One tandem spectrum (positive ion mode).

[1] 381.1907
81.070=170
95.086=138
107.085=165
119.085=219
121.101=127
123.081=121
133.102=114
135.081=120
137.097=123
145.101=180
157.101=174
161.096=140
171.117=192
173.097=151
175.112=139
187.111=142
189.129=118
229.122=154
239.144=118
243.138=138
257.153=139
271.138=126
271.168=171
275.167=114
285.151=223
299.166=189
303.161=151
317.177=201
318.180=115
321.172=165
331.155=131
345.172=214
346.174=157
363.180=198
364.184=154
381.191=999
Likely formula C20H28O7 ([M+H]+, ion C20H29O7+). RT = 464 s.
Annotated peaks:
- m/z 81.070 C6H9+
- m/z 95.086 C7H11+
- m/z 107.085 C8H11+
- m/z 119.085 C9H11+
- m/z 121.101 C9H13+
- m/z 123.081 C8H11O+
- m/z 133.102 C10H13+
- m/z 135.081 C9H11O+
- m/z 137.097 C9H13O+
- m/z 145.101 C11H13+
- m/z 157.101 C12H13+
- m/z 161.096 C11H13O+
- m/z 171.117 C13H15+
- m/z 173.097 C12H13O+
- m/z 175.112 C12H15O+
- m/z 187.111 C13H15O+
- m/z 229.122 C15H17O2+
- m/z 243.138 C16H19O2+
- m/z 257.153 C17H21O2+
- m/z 363.180 C20H27O6+
- m/z 381.191 C20H29O7+ precursor

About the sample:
Acquired on: Q Exactive
Sample metadata: method: C18 reverse phase, Q Exactive, positive ESI; run type: pooled QC
Data set: Lab ETNP 2017 and 2018
Repository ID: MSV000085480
